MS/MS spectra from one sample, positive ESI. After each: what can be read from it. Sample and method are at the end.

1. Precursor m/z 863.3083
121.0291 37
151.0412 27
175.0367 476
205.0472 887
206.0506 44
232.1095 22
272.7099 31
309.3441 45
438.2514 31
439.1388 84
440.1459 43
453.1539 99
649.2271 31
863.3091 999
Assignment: Tentative composition C43H52NaO17+. Confidence 0.66. Observed at 397 s.
Structure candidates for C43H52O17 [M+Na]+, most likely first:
COc1cc(C(O)C(CO)Oc2c(OC)cc(C(O)C(CO)Oc3c(OC)cc(C4OCC5C(c6cc(OC)c(O)c(OC)c6)OCC45)cc3OC)cc2OC)ccc1O (0.30)
5'-Methoxyhedyotisol A, COc1cc(C(O)C(CO)Oc2c(OC)cc(C3OCC4C(c5cc(OC)c(OC(CO)C(O)c6cc(OC)c(O)c(OC)c6)c(OC)c5)OCC34)cc2OC)ccc1O (0.23)
COc1ccc(C(O)C(CO)Oc2c(OC)cc(C3OCC4C(c5cc(OC)c(OC(CO)C(O)c6cc(OC)c(O)c(OC)c6)c(OC)c5)OCC34)cc2OC)cc1O (0.04)
none of these (0.43)
Annotated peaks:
m/z 121.0291 C7H5O2+
m/z 175.0367 C8H8NaO3+
m/z 205.0472 C9H10NaO4+
m/z 453.1539 C23H26NaO8+
m/z 863.3091 C43H52NaO17+ precursor

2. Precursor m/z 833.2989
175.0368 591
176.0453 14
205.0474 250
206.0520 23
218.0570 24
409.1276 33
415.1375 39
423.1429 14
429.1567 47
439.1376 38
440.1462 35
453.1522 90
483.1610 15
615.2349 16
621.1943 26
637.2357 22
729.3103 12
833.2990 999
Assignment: C42H50NaO16+; most likely C42H50O16 as [M+Na]+. No structure assigned. Confidence 0.82. Observed at 397 s.
Structure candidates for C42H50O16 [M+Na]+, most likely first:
COc1cc(C(O)C(CO)Oc2c(OC)cc(C3OCC4C(c5cc(OC)c(OC(CO)C(O)c6ccc(O)c(OC)c6)c(OC)c5)OCC34)cc2OC)ccc1O (0.22)
COc1cc(C(O)C(CO)Oc2ccc(C(O)C(CO)Oc3c(OC)cc(C4OCC5C(c6cc(OC)c(O)c(OC)c6)OCC45)cc3OC)cc2OC)ccc1O (0.06)
COc1cc(C(O)C(CO)Oc2c(OC)cc(C(O)C(CO)Oc3c(OC)cc(C4Oc5c(OC)cc(C=CCO)cc5C4CO)cc3OC)cc2OC)ccc1O (0.05)
COc1cc(C(O)C(CO)Oc2c(OC)cc(C3OCC4C(c5cc(OC)c(OC(CO)C(O)c6cccc(O)c6OC)c(OC)c5)OCC34)cc2OC)ccc1O (0.04)
none of these (0.63)
Annotated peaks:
m/z 175.0368 C8H8NaO3+
m/z 205.0474 C9H10NaO4+
m/z 409.1276 C21H22NaO7+
m/z 415.1375 C20H24NaO8+
m/z 429.1567 C23H25O8+
m/z 439.1376 C22H24NaO8+
m/z 453.1522 C23H26NaO8+
m/z 621.1943 C31H34NaO12+
m/z 833.2990 C42H50NaO16+ precursor

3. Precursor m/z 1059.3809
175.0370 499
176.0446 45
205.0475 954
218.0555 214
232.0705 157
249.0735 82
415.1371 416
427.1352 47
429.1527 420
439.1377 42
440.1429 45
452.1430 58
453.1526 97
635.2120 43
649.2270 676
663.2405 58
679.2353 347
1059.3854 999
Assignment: Tentative composition C53H64NaO21+. Confidence 0.58. Observed at 398 s.
Structure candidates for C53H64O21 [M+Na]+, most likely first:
COc1cc(C(O)C(CO)Oc2ccc(C(O)C(CO)Oc3c(OC)cc(C4OCC5C(c6cc(OC)c(OC(CO)C(O)c7cc(OC)c(O)c(OC)c7)c(OC)c6)OCC45)cc3OC)cc2OC)ccc1O (in silico) (0.06)
COc1cc(C(O)C(CO)Oc2c(OC)cc(C(O)C(CO)Oc3c(OC)cc(C4OCC5C(c6cc(OC)c(OC(CO)C(O)c7ccc(O)c(OC)c7)c(OC)c6)OCC45)cc3OC)cc2OC)ccc1O (in silico) (0.05)
none of these (0.89)
Annotated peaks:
m/z 175.0370 C8H8NaO3+
m/z 205.0475 C9H10NaO4+
m/z 218.0555 C10H11NaO4+•
m/z 232.0705 C11H13NaO4+•
m/z 249.0735 C11H14NaO5+
m/z 415.1371 C20H24NaO8+
m/z 427.1352 C30H19O3+
m/z 429.1527 C21H26NaO8+
m/z 439.1377 C22H24NaO8+
m/z 453.1526 C23H26NaO8+
m/z 635.2120 C32H36NaO12+
m/z 649.2270 C33H38NaO12+
m/z 1059.3854 C53H64NaO21+ precursor

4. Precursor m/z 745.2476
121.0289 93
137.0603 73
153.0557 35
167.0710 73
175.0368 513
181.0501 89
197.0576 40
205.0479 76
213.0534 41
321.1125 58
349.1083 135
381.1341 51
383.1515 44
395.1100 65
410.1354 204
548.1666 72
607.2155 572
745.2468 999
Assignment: By mass alone: 167.0710 C9H11O3+, 153.0557 C8H9O3+, 137.0603 C8H9O2+. Observed at 398 s.

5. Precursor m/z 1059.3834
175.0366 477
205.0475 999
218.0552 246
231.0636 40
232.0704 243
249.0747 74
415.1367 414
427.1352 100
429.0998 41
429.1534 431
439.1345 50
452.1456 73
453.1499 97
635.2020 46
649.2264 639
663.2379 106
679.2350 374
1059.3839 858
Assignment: Tentative composition C53H64NaO21+. Confidence 0.58. Observed at 399 s.
Structure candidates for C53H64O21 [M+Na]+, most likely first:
COc1cc(C(O)C(CO)Oc2ccc(C(O)C(CO)Oc3c(OC)cc(C4OCC5C(c6cc(OC)c(OC(CO)C(O)c7cc(OC)c(O)c(OC)c7)c(OC)c6)OCC45)cc3OC)cc2OC)ccc1O (in silico) (0.06)
COc1cc(C(O)C(CO)Oc2c(OC)cc(C(O)C(CO)Oc3c(OC)cc(C4OCC5C(c6cc(OC)c(OC(CO)C(O)c7ccc(O)c(OC)c7)c(OC)c6)OCC45)cc3OC)cc2OC)ccc1O (in silico) (0.05)
none of these (0.89)
Annotated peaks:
m/z 175.0366 C8H8NaO3+
m/z 205.0475 C9H10NaO4+
m/z 218.0552 C10H11NaO4+•
m/z 231.0636 C11H12NaO4+
m/z 232.0704 C11H13NaO4+•
m/z 249.0747 C11H14NaO5+
m/z 415.1367 C20H24NaO8+
m/z 427.1352 C30H19O3+
m/z 429.0998 C25H17O7+
m/z 429.1534 C21H26NaO8+
m/z 439.1345 C31H19O3+
m/z 453.1499 C32H21O3+
m/z 635.2020 C21H40NaO20+
m/z 649.2264 C33H38NaO12+
m/z 663.2379 C25H43O20+
m/z 1059.3839 C53H64NaO21+ precursor

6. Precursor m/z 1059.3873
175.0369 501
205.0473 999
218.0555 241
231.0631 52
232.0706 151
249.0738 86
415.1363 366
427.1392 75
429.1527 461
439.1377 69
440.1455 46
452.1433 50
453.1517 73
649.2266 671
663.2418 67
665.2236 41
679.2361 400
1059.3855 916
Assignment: Tentative composition C53H64NaO21+. Confidence 0.58. Observed at 399 s.
Structure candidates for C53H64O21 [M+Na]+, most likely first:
COc1cc(C(O)C(CO)Oc2ccc(C(O)C(CO)Oc3c(OC)cc(C4OCC5C(c6cc(OC)c(OC(CO)C(O)c7cc(OC)c(O)c(OC)c7)c(OC)c6)OCC45)cc3OC)cc2OC)ccc1O (in silico) (0.06)
COc1cc(C(O)C(CO)Oc2c(OC)cc(C(O)C(CO)Oc3c(OC)cc(C4OCC5C(c6cc(OC)c(OC(CO)C(O)c7ccc(O)c(OC)c7)c(OC)c6)OCC45)cc3OC)cc2OC)ccc1O (in silico) (0.05)
none of these (0.89)
Annotated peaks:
m/z 175.0369 C8H8NaO3+
m/z 205.0473 C9H10NaO4+
m/z 218.0555 C10H11NaO4+•
m/z 231.0631 C11H12NaO4+
m/z 232.0706 C11H13NaO4+•
m/z 249.0738 C11H14NaO5+
m/z 429.1527 C21H26NaO8+
m/z 439.1377 C22H24NaO8+
m/z 649.2266 C33H38NaO12+
m/z 663.2418 C34H40NaO12+
m/z 1059.3855 C53H64NaO21+ precursor

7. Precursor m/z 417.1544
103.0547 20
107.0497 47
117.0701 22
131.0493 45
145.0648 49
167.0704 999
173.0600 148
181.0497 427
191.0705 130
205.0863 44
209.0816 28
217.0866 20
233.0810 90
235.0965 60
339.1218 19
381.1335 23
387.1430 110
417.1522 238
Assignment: [M+H-H2O]+ of C22H26O9; best candidate, uncertain: Ciwujiatone, COc1cc(C(=O)C2COC(c3cc(OC)c(O)c(OC)c3)C2CO)cc(OC)c1O. Likely class: Furanoid lignans. Confidence 0.58. Observed at 400 s.
Structure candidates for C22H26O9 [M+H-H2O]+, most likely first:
Ciwujiatone, COc1cc(C(=O)C2COC(c3cc(OC)c(O)c(OC)c3)C2CO)cc(OC)c1O (0.58)
COc1cc(C2OCC3C2COC3(O)c2cc(OC)c(O)c(OC)c2)cc(OC)c1O (in silico) (0.03)
none of these (0.39)
Annotated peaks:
m/z 107.0497 C7H7O+
m/z 131.0493 C9H7O+
m/z 145.0648 C10H9O+
m/z 167.0704 C9H11O3+
m/z 173.0600 C11H9O2+
m/z 181.0497 C9H9O4+
m/z 191.0705 C11H11O3+
m/z 205.0863 C12H13O3+
m/z 233.0810 C13H13O4+
m/z 235.0965 C13H15O4+
m/z 417.1522 C22H25O8+ precursor

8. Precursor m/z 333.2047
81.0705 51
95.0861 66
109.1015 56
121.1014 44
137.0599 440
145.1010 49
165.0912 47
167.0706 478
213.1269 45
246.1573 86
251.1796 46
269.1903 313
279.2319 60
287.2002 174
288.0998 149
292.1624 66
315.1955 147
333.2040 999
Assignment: Precursor loses H2O to 315.1955, CH2O2 to 287.2002, CH2O2 + H2O to 269.1903. By mass alone: 121.1014 C9H13+, 109.1015 C8H13+, 95.0861 C7H11+, 81.0705 C6H9+. Observed at 400 s.

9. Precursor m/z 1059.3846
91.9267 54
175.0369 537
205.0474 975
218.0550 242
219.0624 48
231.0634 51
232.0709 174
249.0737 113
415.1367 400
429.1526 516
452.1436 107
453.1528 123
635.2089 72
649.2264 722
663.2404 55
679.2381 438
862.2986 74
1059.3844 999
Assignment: Tentative composition C53H64NaO21+. Confidence 0.58. Observed at 401 s.
Structure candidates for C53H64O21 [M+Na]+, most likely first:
COc1cc(C(O)C(CO)Oc2ccc(C(O)C(CO)Oc3c(OC)cc(C4OCC5C(c6cc(OC)c(OC(CO)C(O)c7cc(OC)c(O)c(OC)c7)c(OC)c6)OCC45)cc3OC)cc2OC)ccc1O (in silico) (0.06)
COc1cc(C(O)C(CO)Oc2c(OC)cc(C(O)C(CO)Oc3c(OC)cc(C4OCC5C(c6cc(OC)c(OC(CO)C(O)c7ccc(O)c(OC)c7)c(OC)c6)OCC45)cc3OC)cc2OC)ccc1O (in silico) (0.05)
none of these (0.89)
Annotated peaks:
m/z 175.0369 C8H8NaO3+
m/z 205.0474 C9H10NaO4+
m/z 218.0550 C10H11NaO4+•
m/z 231.0634 C11H12NaO4+
m/z 232.0709 C11H13NaO4+•
m/z 249.0737 C11H14NaO5+
m/z 415.1367 C20H24NaO8+
m/z 429.1526 C21H26NaO8+
m/z 452.1436 C32H20O3+•
m/z 453.1528 C23H26NaO8+
m/z 649.2264 C33H38NaO12+
m/z 679.2381 C34H40NaO13+
m/z 1059.3844 C53H64NaO21+ precursor

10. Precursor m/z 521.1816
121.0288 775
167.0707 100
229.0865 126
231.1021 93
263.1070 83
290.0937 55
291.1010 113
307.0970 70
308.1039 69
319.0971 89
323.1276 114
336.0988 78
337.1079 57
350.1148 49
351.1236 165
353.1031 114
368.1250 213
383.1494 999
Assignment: C29H29O9+; most likely C29H28O9 as [M+H]+. No structure assigned. Confidence 0.70. Observed at 402 s.
Annotated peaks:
m/z 121.0288 C7H5O2+
m/z 167.0707 C9H11O3+
m/z 229.0865 C14H13O3+
m/z 231.1021 C14H15O3+
m/z 263.1070 C18H15O2+
m/z 307.0970 C19H15O4+
m/z 319.0971 C20H15O4+
m/z 337.1079 C20H17O5+
m/z 351.1236 C21H19O5+
m/z 353.1031 C20H17O6+
m/z 383.1494 C22H23O6+

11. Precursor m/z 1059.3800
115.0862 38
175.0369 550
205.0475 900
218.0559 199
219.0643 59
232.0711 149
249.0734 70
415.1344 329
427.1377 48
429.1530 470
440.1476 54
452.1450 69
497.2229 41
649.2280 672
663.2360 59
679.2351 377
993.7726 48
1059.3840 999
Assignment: Tentative composition C53H64NaO21+. Confidence 0.58. Observed at 402 s.
Structure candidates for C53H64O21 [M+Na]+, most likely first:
COc1cc(C(O)C(CO)Oc2ccc(C(O)C(CO)Oc3c(OC)cc(C4OCC5C(c6cc(OC)c(OC(CO)C(O)c7cc(OC)c(O)c(OC)c7)c(OC)c6)OCC45)cc3OC)cc2OC)ccc1O (in silico) (0.06)
COc1cc(C(O)C(CO)Oc2c(OC)cc(C(O)C(CO)Oc3c(OC)cc(C4OCC5C(c6cc(OC)c(OC(CO)C(O)c7ccc(O)c(OC)c7)c(OC)c6)OCC45)cc3OC)cc2OC)ccc1O (in silico) (0.05)
none of these (0.89)
Annotated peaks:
m/z 175.0369 C8H8NaO3+
m/z 205.0475 C9H10NaO4+
m/z 218.0559 C10H11NaO4+•
m/z 219.0643 C10H12NaO4+
m/z 232.0711 C11H13NaO4+•
m/z 249.0734 C11H14NaO5+
m/z 415.1344 C29H19O3+
m/z 427.1377 C21H24NaO8+
m/z 429.1530 C21H26NaO8+
m/z 497.2229 C19H38NaO13+
m/z 649.2280 C33H38NaO12+
m/z 1059.3840 C53H64NaO21+ precursor

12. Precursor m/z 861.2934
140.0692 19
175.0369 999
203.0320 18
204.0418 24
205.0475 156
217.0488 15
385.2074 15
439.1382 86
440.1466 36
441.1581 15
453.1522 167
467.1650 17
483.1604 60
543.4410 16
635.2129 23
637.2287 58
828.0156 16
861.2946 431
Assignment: Tentative composition C43H50NaO17+. Confidence 0.66. Observed at 403 s.
Annotated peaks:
m/z 175.0369 C8H8NaO3+
m/z 205.0475 C9H10NaO4+
m/z 439.1382 C22H24NaO8+
m/z 453.1522 C23H26NaO8+
m/z 861.2946 C43H50NaO17+ precursor

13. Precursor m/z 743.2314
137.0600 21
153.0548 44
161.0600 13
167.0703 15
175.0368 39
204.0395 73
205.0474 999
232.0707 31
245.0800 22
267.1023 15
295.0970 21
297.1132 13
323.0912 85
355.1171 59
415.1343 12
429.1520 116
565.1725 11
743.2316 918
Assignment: Ranked ion formulas (unconfirmed): C38H40NaO14+ 0.26. Observed at 403 s.

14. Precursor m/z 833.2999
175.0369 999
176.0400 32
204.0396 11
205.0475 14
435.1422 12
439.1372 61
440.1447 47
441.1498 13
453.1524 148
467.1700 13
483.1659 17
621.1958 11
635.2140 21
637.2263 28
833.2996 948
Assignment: C42H50NaO16+; most likely C42H50O16 as [M+Na]+. No structure assigned. Confidence 0.84. Observed at 403 s.
Structure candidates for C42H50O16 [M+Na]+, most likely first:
COc1cc(C(O)C(CO)Oc2c(OC)cc(C3OCC4C(c5cc(OC)c(OC(CO)C(O)c6ccc(O)c(OC)c6)c(OC)c5)OCC34)cc2OC)ccc1O (0.22)
COc1cc(C(O)C(CO)Oc2ccc(C(O)C(CO)Oc3c(OC)cc(C4OCC5C(c6cc(OC)c(O)c(OC)c6)OCC45)cc3OC)cc2OC)ccc1O (0.06)
COc1cc(C(O)C(CO)Oc2c(OC)cc(C(O)C(CO)Oc3c(OC)cc(C4Oc5c(OC)cc(C=CCO)cc5C4CO)cc3OC)cc2OC)ccc1O (0.05)
COc1cc(C(O)C(CO)Oc2c(OC)cc(C3OCC4C(c5cc(OC)c(OC(CO)C(O)c6cccc(O)c6OC)c(OC)c5)OCC34)cc2OC)ccc1O (0.04)
none of these (0.63)
Annotated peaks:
m/z 175.0369 C8H8NaO3+
m/z 439.1372 C22H24NaO8+
m/z 453.1524 C23H26NaO8+
m/z 833.2996 C42H50NaO16+ precursor

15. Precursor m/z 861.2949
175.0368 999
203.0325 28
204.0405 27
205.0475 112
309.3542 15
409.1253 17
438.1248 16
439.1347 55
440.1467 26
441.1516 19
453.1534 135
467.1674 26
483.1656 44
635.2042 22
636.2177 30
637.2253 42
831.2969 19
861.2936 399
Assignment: Tentative composition C43H50NaO17+. Confidence 0.66. Observed at 409 s.
Annotated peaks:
m/z 175.0368 C8H8NaO3+
m/z 205.0475 C9H10NaO4+
m/z 439.1347 C31H19O3+
m/z 453.1534 C23H26NaO8+
m/z 861.2936 C43H50NaO17+ precursor

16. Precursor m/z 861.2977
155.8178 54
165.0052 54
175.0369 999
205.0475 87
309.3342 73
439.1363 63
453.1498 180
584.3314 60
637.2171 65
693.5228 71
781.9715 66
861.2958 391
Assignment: Tentative composition C43H50NaO17+. Confidence 0.66. Observed at 413 s.
Annotated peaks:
m/z 175.0369 C8H8NaO3+
m/z 205.0475 C9H10NaO4+
m/z 453.1498 C32H21O3+
m/z 861.2958 C43H50NaO17+ precursor

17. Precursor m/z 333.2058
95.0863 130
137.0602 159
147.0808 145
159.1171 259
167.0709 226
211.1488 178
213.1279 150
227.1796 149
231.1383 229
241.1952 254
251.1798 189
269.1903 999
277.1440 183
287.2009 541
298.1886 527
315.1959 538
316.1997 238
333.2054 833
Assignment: Tentative composition C20H29O4+. This scan alone may not settle the call. Confidence 0.85. Observed at 418 s.
Annotated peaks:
m/z 95.0863 C7H11+
m/z 137.0602 C8H9O2+
m/z 147.0808 C10H11O+
m/z 159.1171 C12H15+
m/z 167.0709 C9H11O3+
m/z 211.1488 C16H19+
m/z 213.1279 C15H17O+
m/z 227.1796 C17H23+
m/z 231.1383 C15H19O2+
m/z 241.1952 C18H25+ loss of C2H4O4
m/z 251.1798 C19H23+ loss of CH6O4
m/z 269.1903 C19H25O+ loss of CH2O2 + H2O
m/z 277.1440 C16H21O4+ loss of C4H8
m/z 287.2009 C19H27O2+ loss of CH2O2
m/z 315.1959 C20H27O3+ loss of H2O
m/z 333.2054 C20H29O4+ precursor

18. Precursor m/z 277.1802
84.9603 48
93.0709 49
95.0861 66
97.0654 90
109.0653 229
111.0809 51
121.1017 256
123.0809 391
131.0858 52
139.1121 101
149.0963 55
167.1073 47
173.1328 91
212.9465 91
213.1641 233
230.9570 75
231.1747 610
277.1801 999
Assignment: [M+H]+ of C17H24O3; best candidate, uncertain: 13-Keto-8(14)-Podocarpen-18-oic acid, CC1(C(=O)O)CCCC2(C)C3CCC(=O)C=C3CCC12. Confidence 0.60. Observed at 420 s.
Structure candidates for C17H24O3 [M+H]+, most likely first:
13-Keto-8(14)-Podocarpen-18-oic acid, CC1(C(=O)O)CCCC2(C)C3CCC(=O)C=C3CCC12 (0.60)
CC1(C(=O)O)CCC2C(CCC3=CC(=O)CCC32C)C1 (0.04)
CC(C)=C1CC(C)(C(=O)O)C23CCCC12CC(=O)CC3 (0.03)
none of these (0.33)
Annotated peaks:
m/z 93.0709 C7H9+
m/z 95.0861 C7H11+
m/z 97.0654 C6H9O+
m/z 109.0653 C7H9O+
m/z 111.0809 C7H11O+
m/z 121.1017 C9H13+
m/z 123.0809 C8H11O+
m/z 131.0858 C10H11+
m/z 139.1121 C9H15O+
m/z 149.0963 C10H13O+
m/z 167.1073 C10H15O2+
m/z 173.1328 C13H17+
m/z 213.1641 C16H21+ loss of CH2O2 + H2O
m/z 231.1747 C16H23O+ loss of CH2O2
m/z 277.1801 C17H25O3+ precursor

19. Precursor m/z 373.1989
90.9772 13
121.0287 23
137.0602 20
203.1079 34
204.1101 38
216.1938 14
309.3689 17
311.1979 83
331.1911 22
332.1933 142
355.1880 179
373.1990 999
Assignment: C20H30NaO5+; most likely C20H30O5 as [M+Na]+. No structure assigned. Confidence 0.90. Observed at 424 s.
Annotated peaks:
m/z 121.0287 C7H5O2+
m/z 137.0602 C8H9O2+
m/z 203.1079 C13H15O2+
m/z 331.1911 C20H27O4+ loss of H3NaO
m/z 355.1880 C20H28NaO4+ loss of H2O
m/z 373.1990 C20H30NaO5+ precursor

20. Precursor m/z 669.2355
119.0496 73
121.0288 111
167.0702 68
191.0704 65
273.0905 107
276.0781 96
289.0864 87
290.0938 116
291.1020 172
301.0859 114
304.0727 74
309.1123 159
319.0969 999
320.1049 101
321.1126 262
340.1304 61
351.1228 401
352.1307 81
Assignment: Tentative composition C38H37O11+. Confidence 0.67. Observed at 431 s.
Annotated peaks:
m/z 119.0496 C8H7O+
m/z 121.0288 C7H5O2+
m/z 167.0702 C9H11O3+
m/z 191.0704 C11H11O3+
m/z 289.0864 C19H13O3+
m/z 290.0938 C19H14O3+•
m/z 291.1020 C19H15O3+
m/z 309.1123 C19H17O4+
m/z 319.0969 C20H15O4+
m/z 320.1049 C20H16O4+•
m/z 321.1126 C20H17O4+
m/z 351.1228 C21H19O5+

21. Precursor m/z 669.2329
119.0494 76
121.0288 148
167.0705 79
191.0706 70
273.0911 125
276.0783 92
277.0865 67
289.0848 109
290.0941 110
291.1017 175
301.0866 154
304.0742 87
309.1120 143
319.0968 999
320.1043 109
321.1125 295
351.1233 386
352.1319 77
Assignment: Tentative composition C38H37O11+. Confidence 0.67. Observed at 432 s.
Annotated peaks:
m/z 119.0494 C8H7O+
m/z 121.0288 C7H5O2+
m/z 167.0705 C9H11O3+
m/z 191.0706 C11H11O3+
m/z 273.0911 C19H13O2+
m/z 277.0865 C18H13O3+
m/z 290.0941 C19H14O3+•
m/z 291.1017 C19H15O3+
m/z 301.0866 C20H13O3+
m/z 319.0968 C20H15O4+
m/z 321.1125 C20H17O4+
m/z 351.1233 C21H19O5+

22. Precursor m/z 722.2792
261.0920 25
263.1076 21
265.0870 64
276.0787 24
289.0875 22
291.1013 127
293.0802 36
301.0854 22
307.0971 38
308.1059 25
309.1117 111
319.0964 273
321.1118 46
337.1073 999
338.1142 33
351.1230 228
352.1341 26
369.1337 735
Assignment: Tentative composition C38H44NO13+. Confidence 0.54. Observed at 432 s.
Annotated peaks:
m/z 265.0870 C17H13O3+
m/z 337.1073 C20H17O5+
m/z 351.1230 C21H19O5+
m/z 369.1337 C21H21O6+

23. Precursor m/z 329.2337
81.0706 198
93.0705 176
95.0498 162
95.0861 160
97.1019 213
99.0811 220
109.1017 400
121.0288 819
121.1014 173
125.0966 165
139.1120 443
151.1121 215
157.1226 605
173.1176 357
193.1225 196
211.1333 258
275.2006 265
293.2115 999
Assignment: C18H33O5+; most likely C18H32O5 as [M+H]+. No structure assigned. Confidence 0.81. Observed at 433 s.
Annotated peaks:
m/z 81.0706 C6H9+
m/z 93.0705 C7H9+
m/z 95.0498 C6H7O+
m/z 95.0861 C7H11+
m/z 97.1019 C7H13+
m/z 99.0811 C6H11O+
m/z 109.1017 C8H13+
m/z 121.0288 C7H5O2+
m/z 121.1014 C9H13+
m/z 125.0966 C8H13O+
m/z 139.1120 C9H15O+
m/z 151.1121 C10H15O+
m/z 157.1226 C9H17O2+
m/z 173.1176 C9H17O3+
m/z 211.1333 C12H19O3+
m/z 275.2006 C18H27O2+ loss of 3 H2O
m/z 293.2115 C18H29O3+ loss of 2 H2O

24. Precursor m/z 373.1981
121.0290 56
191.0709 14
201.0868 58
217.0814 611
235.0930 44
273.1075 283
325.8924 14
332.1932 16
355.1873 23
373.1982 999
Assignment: Tentative composition C20H30NaO5+. This scan alone may not settle the call. Observed at 434 s.

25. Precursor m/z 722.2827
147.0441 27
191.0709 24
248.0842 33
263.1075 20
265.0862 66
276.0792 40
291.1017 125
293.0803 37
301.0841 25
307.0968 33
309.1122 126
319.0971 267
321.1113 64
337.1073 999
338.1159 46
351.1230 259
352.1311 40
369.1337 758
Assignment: Tentative composition C38H44NO13+. Confidence 0.54. Observed at 439 s.
Annotated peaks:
m/z 265.0862 C17H13O3+
m/z 291.1017 C19H15O3+
m/z 309.1122 C19H17O4+
m/z 319.0971 C20H15O4+
m/z 337.1073 C20H17O5+
m/z 351.1230 C21H19O5+
m/z 369.1337 C21H21O6+

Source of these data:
Sample origin: Mus musculus
Instrument: Q Exactive
Extract: methanol-water (4:1)
Health: healthy
Method: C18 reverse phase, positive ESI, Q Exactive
Material: feces
Study: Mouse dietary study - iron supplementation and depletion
Tags: Dietary study, iron, metals
Accession: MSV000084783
